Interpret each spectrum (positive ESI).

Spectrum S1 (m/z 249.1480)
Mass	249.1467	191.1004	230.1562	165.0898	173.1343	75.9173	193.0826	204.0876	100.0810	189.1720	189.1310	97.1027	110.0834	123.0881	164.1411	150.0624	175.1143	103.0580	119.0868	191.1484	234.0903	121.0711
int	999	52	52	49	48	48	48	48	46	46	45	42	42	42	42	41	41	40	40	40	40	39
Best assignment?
Ion formula probably C13H22NaO3+. A better scan would help confirm this. Retention 207 s.

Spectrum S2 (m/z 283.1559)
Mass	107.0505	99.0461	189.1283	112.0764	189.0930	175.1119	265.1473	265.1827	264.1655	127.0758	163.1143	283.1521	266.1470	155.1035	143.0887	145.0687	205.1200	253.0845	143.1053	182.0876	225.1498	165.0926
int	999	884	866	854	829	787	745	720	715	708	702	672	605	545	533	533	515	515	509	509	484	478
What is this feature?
Ion formula probably C15H23O5+. A better scan would help confirm this. Much of the strong signal is not assigned to this ion. Retention 210 s.

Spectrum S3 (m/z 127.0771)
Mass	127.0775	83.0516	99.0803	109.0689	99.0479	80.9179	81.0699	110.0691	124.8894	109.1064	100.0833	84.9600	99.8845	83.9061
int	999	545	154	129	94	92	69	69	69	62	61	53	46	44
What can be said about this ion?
Low-mass fragments fit 99.0803 C6H11O+, 81.0699 C6H9+. Retention 211 s.

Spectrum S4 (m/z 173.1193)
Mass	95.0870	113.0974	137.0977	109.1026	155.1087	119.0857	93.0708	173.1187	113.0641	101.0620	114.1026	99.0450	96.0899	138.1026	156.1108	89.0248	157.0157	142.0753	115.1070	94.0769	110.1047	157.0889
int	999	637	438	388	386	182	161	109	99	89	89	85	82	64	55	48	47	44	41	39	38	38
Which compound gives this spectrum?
Losses from the precursor: H2O to 155.1087, 2 H2O to 137.0977, C2H4O2 to 113.0974, CH2O2 + H2O to 109.1026. Low-mass fragments fit 119.0857 C9H11+. Retention 213 s.

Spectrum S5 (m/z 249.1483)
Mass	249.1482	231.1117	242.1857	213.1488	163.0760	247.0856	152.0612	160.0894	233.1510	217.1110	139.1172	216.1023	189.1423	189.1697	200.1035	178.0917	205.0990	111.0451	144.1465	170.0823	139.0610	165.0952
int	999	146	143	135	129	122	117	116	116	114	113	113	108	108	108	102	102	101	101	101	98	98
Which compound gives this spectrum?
Ion formula probably C15H21O3+. Retention 213 s.

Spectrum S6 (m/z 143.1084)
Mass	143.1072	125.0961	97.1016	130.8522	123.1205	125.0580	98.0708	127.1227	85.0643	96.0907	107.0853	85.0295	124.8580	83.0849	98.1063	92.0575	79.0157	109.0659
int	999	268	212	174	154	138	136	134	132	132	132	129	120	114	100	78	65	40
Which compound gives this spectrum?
Losses from the precursor: H2O to 125.0961, CH2O2 to 97.1016. Low-mass fragments fit 125.0961 C8H13O+, 97.1016 C7H13+. Retention 216 s.

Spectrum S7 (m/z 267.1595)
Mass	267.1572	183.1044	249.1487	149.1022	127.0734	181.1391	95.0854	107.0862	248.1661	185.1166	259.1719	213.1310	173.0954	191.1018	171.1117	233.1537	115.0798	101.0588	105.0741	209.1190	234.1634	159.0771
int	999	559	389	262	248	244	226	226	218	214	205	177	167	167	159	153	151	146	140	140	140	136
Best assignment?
Likely formula C15H22O4 ([M+H]+, ion C15H23O4+). Much of the strong signal is not assigned to this ion. Retention 216 s.

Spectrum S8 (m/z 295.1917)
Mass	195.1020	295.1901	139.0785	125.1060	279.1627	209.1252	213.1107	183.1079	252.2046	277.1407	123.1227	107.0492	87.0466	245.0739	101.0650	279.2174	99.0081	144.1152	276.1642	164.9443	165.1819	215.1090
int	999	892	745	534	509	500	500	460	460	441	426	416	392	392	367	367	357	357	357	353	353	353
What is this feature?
Ion formula probably C17H27O4+. A better scan would help confirm this. Much of the strong signal is not assigned to this ion. Retention 216 s.

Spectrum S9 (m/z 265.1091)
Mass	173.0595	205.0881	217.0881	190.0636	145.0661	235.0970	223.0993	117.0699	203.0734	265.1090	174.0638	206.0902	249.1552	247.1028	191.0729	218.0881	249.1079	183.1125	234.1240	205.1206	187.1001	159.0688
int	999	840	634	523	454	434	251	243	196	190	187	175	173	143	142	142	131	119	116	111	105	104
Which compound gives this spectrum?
Ion formula probably C14H17O5+. A better scan would help confirm this. Retention 218 s.

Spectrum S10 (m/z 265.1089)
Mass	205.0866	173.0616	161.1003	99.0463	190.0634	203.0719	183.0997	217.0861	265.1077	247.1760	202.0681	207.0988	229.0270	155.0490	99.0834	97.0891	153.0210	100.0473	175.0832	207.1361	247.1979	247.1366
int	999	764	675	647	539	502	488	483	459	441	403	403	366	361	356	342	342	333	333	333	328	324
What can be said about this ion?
Composition C14H17O5+; not identified further. A better scan would help confirm this. Much of the strong signal is not assigned to this ion. Retention 221 s.

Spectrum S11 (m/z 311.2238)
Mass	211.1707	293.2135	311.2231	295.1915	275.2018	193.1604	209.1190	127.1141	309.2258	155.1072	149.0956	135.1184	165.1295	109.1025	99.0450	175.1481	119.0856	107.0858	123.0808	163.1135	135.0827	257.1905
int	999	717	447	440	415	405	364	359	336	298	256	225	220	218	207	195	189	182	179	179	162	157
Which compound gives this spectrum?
Ion formula probably C18H31O4+. A better scan would help confirm this. Retention 225 s.

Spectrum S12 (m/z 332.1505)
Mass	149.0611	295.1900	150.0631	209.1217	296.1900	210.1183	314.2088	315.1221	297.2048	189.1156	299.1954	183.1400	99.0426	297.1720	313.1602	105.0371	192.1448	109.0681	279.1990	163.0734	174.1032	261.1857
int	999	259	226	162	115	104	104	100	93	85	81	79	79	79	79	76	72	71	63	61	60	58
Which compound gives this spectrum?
Ion formula probably C18H22NO5+. Retention 226 s.

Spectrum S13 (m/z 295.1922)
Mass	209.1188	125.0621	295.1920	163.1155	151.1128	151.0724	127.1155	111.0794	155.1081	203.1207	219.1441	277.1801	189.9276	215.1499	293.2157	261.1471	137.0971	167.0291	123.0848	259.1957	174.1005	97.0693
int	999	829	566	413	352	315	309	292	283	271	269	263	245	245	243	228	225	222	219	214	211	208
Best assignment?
Losses from the precursor: H2O to 277.1801. Retention 227 s.

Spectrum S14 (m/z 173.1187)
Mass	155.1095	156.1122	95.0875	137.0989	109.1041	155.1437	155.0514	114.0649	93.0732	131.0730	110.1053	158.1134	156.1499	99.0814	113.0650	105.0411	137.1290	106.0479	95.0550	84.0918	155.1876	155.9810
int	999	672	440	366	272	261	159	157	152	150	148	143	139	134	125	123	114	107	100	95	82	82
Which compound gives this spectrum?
No confident match or formula. Retention 228 s.

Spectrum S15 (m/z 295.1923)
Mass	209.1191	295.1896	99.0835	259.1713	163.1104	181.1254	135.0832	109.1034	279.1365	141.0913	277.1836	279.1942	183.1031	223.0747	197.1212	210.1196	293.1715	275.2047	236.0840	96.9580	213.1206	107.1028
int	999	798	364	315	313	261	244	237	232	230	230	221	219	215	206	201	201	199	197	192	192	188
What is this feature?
Ion formula probably C17H27O4+. A better scan would help confirm this. Much of the strong signal is not assigned to this ion. Retention 229 s.

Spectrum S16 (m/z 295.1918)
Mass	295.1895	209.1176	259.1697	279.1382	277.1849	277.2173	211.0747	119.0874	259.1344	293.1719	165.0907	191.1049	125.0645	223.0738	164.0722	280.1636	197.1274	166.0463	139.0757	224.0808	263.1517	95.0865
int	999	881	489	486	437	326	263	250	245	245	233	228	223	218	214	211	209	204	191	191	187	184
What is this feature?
Composition C17H27O4+; not identified further. A better scan would help confirm this. Much of the strong signal is not assigned to this ion. Retention 231 s.

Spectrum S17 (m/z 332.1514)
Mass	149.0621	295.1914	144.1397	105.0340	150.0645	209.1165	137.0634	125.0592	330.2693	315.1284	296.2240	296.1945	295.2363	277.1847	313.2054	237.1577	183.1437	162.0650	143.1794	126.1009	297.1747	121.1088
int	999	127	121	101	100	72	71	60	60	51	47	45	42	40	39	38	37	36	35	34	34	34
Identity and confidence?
Composition C18H22NO5+; not identified further. A better scan would help confirm this. Much of the strong signal is not assigned to this ion. Retention 234 s.

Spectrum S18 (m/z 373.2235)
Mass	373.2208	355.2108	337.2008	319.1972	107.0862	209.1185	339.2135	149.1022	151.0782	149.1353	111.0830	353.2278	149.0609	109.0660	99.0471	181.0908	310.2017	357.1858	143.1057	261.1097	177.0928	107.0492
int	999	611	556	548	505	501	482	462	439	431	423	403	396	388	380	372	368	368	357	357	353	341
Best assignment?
Ion formula probably C19H33O7+. This ion alone may not settle the call. Retention 239 s.

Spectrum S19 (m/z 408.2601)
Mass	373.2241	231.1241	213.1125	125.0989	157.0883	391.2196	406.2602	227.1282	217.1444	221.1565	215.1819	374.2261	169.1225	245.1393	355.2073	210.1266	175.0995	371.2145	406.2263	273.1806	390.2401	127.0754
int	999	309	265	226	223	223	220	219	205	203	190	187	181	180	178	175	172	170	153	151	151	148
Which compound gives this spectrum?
Low-mass fragments fit 169.1225 C10H17O2+, 127.0754 C7H11O2+. Retention 239 s.

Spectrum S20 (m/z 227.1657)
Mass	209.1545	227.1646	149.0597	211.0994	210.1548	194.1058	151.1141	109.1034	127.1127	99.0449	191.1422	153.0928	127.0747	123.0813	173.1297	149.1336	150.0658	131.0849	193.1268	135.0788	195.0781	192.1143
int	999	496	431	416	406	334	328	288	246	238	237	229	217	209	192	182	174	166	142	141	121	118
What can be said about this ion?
Ion formula probably C13H23O3+. A better scan would help confirm this. Much of the strong signal is not assigned to this ion. Retention 250 s.

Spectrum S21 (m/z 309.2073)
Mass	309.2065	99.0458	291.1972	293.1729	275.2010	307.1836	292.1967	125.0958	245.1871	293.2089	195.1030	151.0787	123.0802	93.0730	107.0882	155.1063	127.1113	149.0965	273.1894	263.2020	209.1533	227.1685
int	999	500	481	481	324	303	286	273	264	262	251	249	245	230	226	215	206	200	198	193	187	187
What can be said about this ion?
Ion formula probably C18H29O4+. Retention 251 s.

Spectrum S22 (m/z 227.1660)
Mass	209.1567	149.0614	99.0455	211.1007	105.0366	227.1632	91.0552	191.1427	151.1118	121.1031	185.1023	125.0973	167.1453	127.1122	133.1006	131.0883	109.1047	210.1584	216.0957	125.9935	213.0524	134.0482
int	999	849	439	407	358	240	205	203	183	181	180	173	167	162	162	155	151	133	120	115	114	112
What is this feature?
Composition C13H23O3+; not identified further. A better scan would help confirm this. Much of the strong signal is not assigned to this ion. Retention 253 s.

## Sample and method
Sample origin: Homo sapiens
Mass spectrometer: maXis
Study design: Surface skin metabolomics of surfers sampled at different body sites, plus a surfboard sample. Volunteers were each swabbed at nine body sites. The design allows comparison of body sites.
Preparation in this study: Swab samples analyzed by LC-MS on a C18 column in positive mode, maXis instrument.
Method: C18 column, positive mode, maXis
Material: swab, mouth
Project: Surferbiome London
Keywords: surferbiome, american gut
